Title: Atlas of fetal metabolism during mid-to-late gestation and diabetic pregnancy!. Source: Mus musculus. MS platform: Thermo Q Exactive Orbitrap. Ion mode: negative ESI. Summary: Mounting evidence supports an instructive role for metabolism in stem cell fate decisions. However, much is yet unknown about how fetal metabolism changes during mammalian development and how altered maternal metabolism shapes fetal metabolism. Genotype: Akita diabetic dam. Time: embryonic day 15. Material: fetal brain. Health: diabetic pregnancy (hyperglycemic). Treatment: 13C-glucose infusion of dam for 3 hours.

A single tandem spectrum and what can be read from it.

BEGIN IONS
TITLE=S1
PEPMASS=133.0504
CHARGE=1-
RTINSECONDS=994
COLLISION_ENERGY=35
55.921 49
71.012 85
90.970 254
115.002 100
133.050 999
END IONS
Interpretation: Ion formula probably C5H9O4-. A better scan would help confirm this.
